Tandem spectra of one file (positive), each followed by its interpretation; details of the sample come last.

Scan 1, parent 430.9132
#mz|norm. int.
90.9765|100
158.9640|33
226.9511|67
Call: Reads as salt cluster ion (C6H6O12Na7+). Confidence 0.84. tR 79 s.

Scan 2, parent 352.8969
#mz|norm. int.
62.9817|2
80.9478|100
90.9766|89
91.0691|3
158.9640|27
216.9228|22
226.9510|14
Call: Reads as inorganic or metal-containing ion. Confidence 0.80. tR 79 s.

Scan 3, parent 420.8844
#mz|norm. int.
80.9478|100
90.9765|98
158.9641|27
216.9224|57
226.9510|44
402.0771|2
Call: Reads as inorganic or metal-containing ion. Confidence 0.80. tR 80 s.

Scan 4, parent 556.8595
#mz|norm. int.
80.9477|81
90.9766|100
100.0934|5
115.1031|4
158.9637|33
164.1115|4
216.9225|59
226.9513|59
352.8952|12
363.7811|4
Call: Reads as inorganic or metal-containing ion. Confidence 0.80. tR 81 s.

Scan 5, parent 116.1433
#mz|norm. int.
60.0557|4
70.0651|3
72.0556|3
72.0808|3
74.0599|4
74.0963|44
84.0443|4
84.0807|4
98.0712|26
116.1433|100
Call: Ion C7H18N+, likely [M+H]+ of C7H17N; structure open. Likely class: Organonitrogen compounds. Confidence 0.88. tR 82 s.
Fragment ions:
- m/z 72.0808 C4H10N+ loss of C3H8
- m/z 74.0963 C4H12N+ loss of C3H6
- m/z 116.1433 precursor

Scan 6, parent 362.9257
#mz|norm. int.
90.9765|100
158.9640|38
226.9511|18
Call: Reads as inorganic or metal-containing ion. Confidence 0.80. tR 82 s.

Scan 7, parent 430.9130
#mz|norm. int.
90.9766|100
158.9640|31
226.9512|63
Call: Reads as salt cluster ion (C6H6O12Na7+). Confidence 0.84. tR 83 s.

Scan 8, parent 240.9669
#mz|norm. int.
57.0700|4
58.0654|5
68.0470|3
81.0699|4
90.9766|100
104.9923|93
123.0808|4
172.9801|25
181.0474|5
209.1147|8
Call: Reads as salt cluster ion (C4H5O6Na4+). Confidence 0.97. tR 83 s.

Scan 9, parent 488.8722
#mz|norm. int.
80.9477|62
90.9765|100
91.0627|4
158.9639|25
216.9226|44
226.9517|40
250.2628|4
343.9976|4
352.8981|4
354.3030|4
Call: Reads as inorganic or metal-containing ion. Confidence 0.80. tR 83 s.

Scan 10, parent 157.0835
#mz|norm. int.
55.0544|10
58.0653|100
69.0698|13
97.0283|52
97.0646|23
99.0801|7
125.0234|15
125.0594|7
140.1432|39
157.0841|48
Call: Tentative composition C6H14NaO3+. Another ion of the same compound would help confirm this. Much of the strong signal is not assigned to this ion. tR 84 s.

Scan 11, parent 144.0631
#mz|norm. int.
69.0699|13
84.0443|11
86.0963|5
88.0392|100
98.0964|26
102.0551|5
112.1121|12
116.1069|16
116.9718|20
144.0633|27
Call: Small ions: 102.0551 C4H8NO2+, 88.0392 C3H6NO2+. No formula scored well. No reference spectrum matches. tR 84 s.

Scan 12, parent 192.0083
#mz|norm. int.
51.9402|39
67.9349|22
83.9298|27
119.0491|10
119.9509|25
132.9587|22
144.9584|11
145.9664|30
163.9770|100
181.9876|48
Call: Reads as inorganic or metal-containing ion. Confidence 0.80. tR 86 s.

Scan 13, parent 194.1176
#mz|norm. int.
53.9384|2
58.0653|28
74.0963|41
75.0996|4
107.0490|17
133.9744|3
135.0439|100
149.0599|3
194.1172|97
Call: [M]+ of C11H16NO2; best candidate, uncertain: (4-carboxyphenyl)methyl-trimethylazanium, C[N+](C)(C)Cc1ccc(C(=O)O)cc1. Confidence 0.55. tR 86 s.
Ranked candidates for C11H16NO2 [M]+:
- (4-carboxyphenyl)methyl-trimethylazanium, C[N+](C)(C)Cc1ccc(C(=O)O)cc1, p=55%
- (3-carboxyphenyl)methyl-trimethylazanium, C[N+](C)(C)Cc1cccc(C(=O)O)c1, p=6%
- other, p=39%
Fragment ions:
- m/z 58.0653 C3H8N+
- m/z 74.0963 C4H12N+
- m/z 107.0490 C7H7O+ loss of C4H9NO
- m/z 135.0439 C8H7O2+ loss of C3H9N
- m/z 194.1172 precursor

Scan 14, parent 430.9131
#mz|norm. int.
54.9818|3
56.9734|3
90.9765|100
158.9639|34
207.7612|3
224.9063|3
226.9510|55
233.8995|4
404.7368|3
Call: Reads as salt cluster ion (C6H6O12Na7+). Confidence 0.84. tR 87 s.

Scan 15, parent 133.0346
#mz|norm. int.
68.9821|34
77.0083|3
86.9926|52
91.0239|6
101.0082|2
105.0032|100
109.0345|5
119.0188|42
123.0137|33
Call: Reads as magnesium adduct ion (MgC3H9O4+). Confidence 0.97. tR 87 s.

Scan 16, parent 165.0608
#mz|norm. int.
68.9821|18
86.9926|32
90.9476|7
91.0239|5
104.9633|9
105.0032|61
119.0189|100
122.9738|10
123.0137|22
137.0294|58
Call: Reads as magnesium adduct ion (MgC4H13O5+). Confidence 0.82. tR 87 s.

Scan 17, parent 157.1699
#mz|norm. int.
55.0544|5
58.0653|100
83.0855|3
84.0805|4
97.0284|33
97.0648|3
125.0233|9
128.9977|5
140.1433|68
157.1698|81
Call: Ion C9H21N2+, likely [M+H]+ of C9H20N2; structure open. Confidence 0.89. tR 87 s.
Fragment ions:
- m/z 55.0544 C4H7+
- m/z 58.0653 C3H8N+ loss of C6H13N
- m/z 84.0805 C5H10N+ loss of C4H11N
- m/z 140.1433 C9H18N+ loss of NH3
- m/z 157.1698 precursor

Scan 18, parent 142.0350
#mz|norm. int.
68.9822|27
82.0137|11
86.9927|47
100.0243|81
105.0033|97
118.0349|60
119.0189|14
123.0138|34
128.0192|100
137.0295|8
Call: Losses from the precursor: C2H2O to 100.0243, C2H4O2 to 82.0137. No formula scored well. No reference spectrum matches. tR 87 s.

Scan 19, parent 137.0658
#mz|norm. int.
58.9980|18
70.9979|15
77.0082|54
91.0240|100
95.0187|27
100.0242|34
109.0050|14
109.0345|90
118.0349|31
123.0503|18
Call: Reads as magnesium adduct ion (MgC3H13O4+). Confidence 0.65. tR 88 s.

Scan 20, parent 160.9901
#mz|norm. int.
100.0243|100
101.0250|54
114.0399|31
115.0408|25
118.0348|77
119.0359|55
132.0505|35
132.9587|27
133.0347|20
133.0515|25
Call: Losses from the precursor: C2H4 to 132.9587. No formula scored well. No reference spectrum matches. tR 88 s.

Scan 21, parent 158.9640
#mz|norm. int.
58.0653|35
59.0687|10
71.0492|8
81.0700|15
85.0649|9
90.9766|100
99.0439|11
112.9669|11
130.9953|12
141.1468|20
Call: No formula scored well. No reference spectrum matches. tR 88 s.

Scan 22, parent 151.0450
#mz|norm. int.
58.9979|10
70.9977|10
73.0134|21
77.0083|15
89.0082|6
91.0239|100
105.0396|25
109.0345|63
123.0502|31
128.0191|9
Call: Losses from the precursor: CO to 123.0502, C2H2O to 109.0345, CH2O2 to 105.0396, C2H4O2 to 91.0239. No formula scored well. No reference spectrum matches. tR 88 s.

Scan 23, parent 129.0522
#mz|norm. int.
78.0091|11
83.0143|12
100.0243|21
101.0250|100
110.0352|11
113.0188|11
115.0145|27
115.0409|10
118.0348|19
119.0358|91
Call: Composition C4H10NaO3+; not identified further. This scan alone may not settle the call. Much of the strong signal is not assigned to this ion. tR 89 s.

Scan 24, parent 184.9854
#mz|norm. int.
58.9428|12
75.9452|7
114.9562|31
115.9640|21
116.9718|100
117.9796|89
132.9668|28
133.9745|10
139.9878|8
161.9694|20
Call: Reads as inorganic or metal-containing ion. Confidence 0.80. tR 89 s.

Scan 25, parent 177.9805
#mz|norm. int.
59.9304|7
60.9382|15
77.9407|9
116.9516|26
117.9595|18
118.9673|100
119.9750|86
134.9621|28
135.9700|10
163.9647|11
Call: Reads as inorganic or metal-containing ion. Confidence 0.80. tR 89 s.

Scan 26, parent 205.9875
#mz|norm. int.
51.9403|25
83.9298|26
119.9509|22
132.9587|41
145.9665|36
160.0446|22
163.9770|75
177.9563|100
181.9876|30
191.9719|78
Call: Reads as inorganic or metal-containing ion. Confidence 0.80. tR 89 s.

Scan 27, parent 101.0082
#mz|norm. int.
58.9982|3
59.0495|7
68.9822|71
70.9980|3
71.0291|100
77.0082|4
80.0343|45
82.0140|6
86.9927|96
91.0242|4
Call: Reads as magnesium adduct ion (MgC3H4NNa+). Confidence 0.65. tR 89 s.

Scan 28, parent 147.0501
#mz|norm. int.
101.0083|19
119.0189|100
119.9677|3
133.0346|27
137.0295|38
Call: Losses from the precursor: C2H4 to 119.0189, C2H6O to 101.0083. No formula scored well. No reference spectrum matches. tR 89 s.

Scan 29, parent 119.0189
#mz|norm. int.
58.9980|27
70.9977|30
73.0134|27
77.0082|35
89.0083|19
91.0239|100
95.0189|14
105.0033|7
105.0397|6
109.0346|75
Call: Reads as magnesium adduct ion (MgC2H7O4+). Confidence 0.69. tR 89 s.

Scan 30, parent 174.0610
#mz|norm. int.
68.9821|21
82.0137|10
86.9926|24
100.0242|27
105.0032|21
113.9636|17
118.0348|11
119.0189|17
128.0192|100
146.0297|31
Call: Losses from the precursor: C2H4 to 146.0297, C2H6O to 128.0192. No formula scored well. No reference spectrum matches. tR 90 s.

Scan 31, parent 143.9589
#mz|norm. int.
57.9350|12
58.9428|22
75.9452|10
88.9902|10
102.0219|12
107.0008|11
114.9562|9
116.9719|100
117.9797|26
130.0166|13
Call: Reads as inorganic or metal-containing ion. Confidence 0.80. tR 90 s.

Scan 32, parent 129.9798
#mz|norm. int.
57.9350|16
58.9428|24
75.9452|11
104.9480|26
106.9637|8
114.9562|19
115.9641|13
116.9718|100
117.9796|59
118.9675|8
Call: Reads as inorganic or metal-containing ion. Confidence 0.80. tR 90 s.

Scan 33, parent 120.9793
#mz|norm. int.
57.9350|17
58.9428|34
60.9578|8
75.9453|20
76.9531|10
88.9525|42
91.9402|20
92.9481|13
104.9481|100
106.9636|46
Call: Reads as inorganic or metal-containing ion. Confidence 0.80. tR 90 s.

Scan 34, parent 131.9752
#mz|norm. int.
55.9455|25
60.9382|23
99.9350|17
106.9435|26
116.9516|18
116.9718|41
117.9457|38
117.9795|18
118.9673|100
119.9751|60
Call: Reads as inorganic or metal-containing ion. Confidence 0.80. tR 91 s.

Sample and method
Acquired on: Q Exactive
Study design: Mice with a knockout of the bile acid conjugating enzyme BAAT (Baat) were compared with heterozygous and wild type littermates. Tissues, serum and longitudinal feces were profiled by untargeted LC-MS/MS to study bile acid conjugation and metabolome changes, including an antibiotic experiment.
Run type: blank
Dataset: BAAT knockout mouse metabolome
